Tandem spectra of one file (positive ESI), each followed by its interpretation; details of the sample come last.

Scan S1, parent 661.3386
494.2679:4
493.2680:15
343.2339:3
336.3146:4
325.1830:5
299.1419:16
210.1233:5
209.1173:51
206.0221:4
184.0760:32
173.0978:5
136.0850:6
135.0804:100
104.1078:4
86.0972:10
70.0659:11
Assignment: Low-mass fragments fit 86.0972 C5H12N+, 70.0659 C4H8N+. RT = 4.9 min

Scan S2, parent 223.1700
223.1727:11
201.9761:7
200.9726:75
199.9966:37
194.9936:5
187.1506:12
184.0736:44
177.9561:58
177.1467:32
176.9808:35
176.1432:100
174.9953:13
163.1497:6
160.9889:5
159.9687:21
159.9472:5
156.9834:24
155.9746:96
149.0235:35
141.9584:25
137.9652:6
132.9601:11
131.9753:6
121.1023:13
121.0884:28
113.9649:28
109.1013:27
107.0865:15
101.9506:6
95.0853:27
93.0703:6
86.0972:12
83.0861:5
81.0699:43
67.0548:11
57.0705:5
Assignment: Low-mass fragments fit 109.1013 C8H13+, 107.0865 C8H11+, 95.0853 C7H11+, 93.0703 C7H9+, 86.0972 C5H12N+, 83.0861 C6H11+, 81.0699 C6H9+, 67.0548 C5H7+, 57.0705 C4H9+. RT = 4.4 min

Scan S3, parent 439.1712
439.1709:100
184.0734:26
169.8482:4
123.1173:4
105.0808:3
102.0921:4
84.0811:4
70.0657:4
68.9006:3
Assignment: Candidate ion formulas, none certain: C20H27N2O9+ 0.11. Low-mass fragments fit 123.1173 C9H15+, 102.0921 C5H12NO+, 84.0811 C5H10N+, 70.0657 C4H8N+. RT = 2.8 min

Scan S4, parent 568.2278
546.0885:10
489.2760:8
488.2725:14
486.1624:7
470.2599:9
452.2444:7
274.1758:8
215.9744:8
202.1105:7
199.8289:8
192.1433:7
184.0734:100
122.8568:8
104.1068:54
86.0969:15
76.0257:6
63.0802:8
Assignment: Mass differences fit SO3 to 488.2725. Low-mass fragments fit 104.1068 C5H14NO+, 86.0969 C5H12N+. RT = 4.0 min

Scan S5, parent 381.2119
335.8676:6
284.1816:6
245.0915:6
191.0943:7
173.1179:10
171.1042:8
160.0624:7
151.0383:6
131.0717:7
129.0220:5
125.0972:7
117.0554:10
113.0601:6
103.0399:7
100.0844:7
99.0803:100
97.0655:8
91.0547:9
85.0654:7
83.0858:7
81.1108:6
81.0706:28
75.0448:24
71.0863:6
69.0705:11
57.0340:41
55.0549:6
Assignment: Low-mass fragments fit 173.1179 C9H17O3+, 117.0554 C5H9O3+, 113.0601 C6H9O2+, 97.0655 C6H9O+, 91.0547 C7H7+, 85.0654 C5H9O+, 83.0858 C6H11+, 81.0706 C6H9+, 75.0448 C3H7O2+, 71.0863 C5H11+, 69.0705 C5H9+, 57.0340 C3H5O+, 55.0549 C4H7+. RT = 2.1 min

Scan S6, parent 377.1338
359.1302:28
341.1118:38 C18H17N2O5+
318.1214:31 C16H18N2O5+•
317.1118:100 C16H17N2O5+
313.1203:6
299.1067:53
271.1116:7
259.1104:10
243.1728:6
217.1001:27 C17H13+
216.1056:6
207.1133:22 C11H15N2O2+
206.1045:75 C11H14N2O2+•
205.0966:47 C11H13N2O2+
202.1106:28 C12H14N2O+•
199.0891:7
191.0829:7
189.1047:6
188.0960:12
162.0803:6
145.0513:8
143.0958:28
136.0774:8
123.1182:33
102.0923:8 C5H12NO+
84.0812:7 C5H10N+
81.0705:20 C6H9+
54.0155:4
Assignment: Best ion formula, uncertain: C18H21N2O7+. Estimated probability 0.69. RT = 3.1 min

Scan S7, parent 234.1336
234.1360:12 precursor
217.0815:16
216.1261:15
212.9675:8
211.9303:13
202.1106:11
193.9322:3
189.0900:15
184.0994:9
160.0602:33 C6H10NO4+
132.0654:20 C5H10NO3+
130.0509:7
105.0745:4
104.0705:100 C4H10NO2+
102.0921:3
102.0549:72 C4H8NO2+
88.0402:11 C3H6NO2+
88.0220:5
84.9604:3
72.0448:3
57.0705:4 C4H9+
56.0500:13 C3H6N+
Assignment: C10H20NO5+; most likely C10H19NO5 as [M+H]+. No structure assigned. Likely class: Carboxylic acids and derivatives. Estimated probability 0.83. RT = 1.4 min

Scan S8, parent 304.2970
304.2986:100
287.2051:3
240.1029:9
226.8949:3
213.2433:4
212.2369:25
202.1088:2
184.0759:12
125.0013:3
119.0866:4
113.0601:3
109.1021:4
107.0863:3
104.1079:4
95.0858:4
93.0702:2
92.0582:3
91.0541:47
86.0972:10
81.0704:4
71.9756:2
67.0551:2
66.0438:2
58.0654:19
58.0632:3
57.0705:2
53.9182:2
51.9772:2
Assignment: Low-mass fragments fit 104.1079 C5H14NO+, 95.0858 C7H11+, 91.0541 C7H7+, 86.0972 C5H12N+, 81.0704 C6H9+, 58.0654 C3H8N+. RT = 5.0 min

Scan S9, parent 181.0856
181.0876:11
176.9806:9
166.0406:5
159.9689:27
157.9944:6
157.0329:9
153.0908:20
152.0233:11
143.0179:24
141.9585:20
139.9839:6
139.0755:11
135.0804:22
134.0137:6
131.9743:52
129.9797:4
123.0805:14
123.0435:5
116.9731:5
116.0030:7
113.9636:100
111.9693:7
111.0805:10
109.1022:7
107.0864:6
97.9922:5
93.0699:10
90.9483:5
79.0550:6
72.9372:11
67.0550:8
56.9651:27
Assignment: Best ion formula, uncertain: C10H13O3+. Some main peaks are unassigned, so the spectrum may be mixed. RT = 2.4 min

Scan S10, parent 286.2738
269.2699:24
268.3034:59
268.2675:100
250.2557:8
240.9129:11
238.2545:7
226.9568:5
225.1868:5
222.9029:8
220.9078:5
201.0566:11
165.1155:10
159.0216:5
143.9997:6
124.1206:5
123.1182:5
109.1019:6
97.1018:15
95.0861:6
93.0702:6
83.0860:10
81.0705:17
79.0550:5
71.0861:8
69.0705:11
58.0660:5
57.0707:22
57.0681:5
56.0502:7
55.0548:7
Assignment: Composition C17H36NO2+; not identified further. Some main peaks are unassigned, so the spectrum may be mixed. RT = 4.6 min

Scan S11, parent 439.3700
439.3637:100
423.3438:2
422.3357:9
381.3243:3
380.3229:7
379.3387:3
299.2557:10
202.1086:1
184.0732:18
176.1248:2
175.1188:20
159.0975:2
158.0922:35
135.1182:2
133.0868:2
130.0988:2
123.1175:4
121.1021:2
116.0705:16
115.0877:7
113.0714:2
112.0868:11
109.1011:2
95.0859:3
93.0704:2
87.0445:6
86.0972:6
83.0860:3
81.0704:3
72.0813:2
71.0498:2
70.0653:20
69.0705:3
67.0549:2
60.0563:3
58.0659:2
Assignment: Low-mass fragments fit 123.1175 C9H15+, 116.0705 C5H10NO2+, 113.0714 C5H9N2O+, 95.0859 C7H11+, 93.0704 C7H9+, 87.0445 C4H7O2+, 86.0972 C5H12N+, 83.0860 C6H11+, 81.0704 C6H9+, 72.0813 C4H10N+, 70.0653 C4H8N+, 69.0705 C5H9+. RT = 5.0 min

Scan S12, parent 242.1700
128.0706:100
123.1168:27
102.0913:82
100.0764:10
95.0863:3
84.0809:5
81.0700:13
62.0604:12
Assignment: Low-mass fragments fit 123.1168 C9H15+, 81.0700 C6H9+, 62.0604 C2H8NO+. RT = 2.1 min

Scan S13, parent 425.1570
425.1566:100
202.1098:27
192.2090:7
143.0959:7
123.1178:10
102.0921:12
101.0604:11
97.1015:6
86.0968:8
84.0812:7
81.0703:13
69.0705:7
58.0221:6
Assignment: Low-mass fragments fit 123.1178 C9H15+, 102.0921 C5H12NO+, 101.0604 C5H9O2+, 97.1015 C7H13+, 86.0968 C5H12N+, 84.0812 C5H10N+, 81.0703 C6H9+, 69.0705 C5H9+. RT = 4.1 min

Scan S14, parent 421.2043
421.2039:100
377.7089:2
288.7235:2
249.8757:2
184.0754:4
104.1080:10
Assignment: Candidate ion formulas, none certain: C26H30ClN2O+ 0.44. Low-mass fragments fit 104.1080 C5H14NO+. RT = 2.1 min

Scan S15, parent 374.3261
374.3250:24 precursor
357.2780:12
256.2345:20
255.2311:100 C16H31O2+
184.0732:3
95.0854:5 C7H11+
86.0316:6
85.0284:19 C4H5O2+
Assignment: Best ion formula, uncertain: C21H44NO4+. Estimated probability 0.90. RT = 4.9 min.
Possible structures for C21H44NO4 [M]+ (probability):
  bis(2-hydroxyethyl)-methyl-(2-tetradecanoyloxyethyl)azanium, CCCCCCCCCCCCCC(=O)OCC[N+](C)(CCO)CCO 10%
  other 90%

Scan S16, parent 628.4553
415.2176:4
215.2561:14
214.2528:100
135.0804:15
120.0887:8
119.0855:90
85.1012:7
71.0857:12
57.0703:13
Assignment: Low-mass fragments fit 119.0855 C9H11+, 85.1012 C6H13+, 71.0857 C5H11+, 57.0703 C4H9+. RT = 4.8 min

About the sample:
Species: Homo sapiens
Instrument: Q Exactive
Preparation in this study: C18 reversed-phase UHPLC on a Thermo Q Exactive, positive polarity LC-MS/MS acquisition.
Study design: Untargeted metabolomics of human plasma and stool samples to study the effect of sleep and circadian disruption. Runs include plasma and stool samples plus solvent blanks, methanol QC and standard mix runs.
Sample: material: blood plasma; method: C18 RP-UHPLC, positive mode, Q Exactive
Project: ONR HumanStudy
Accession: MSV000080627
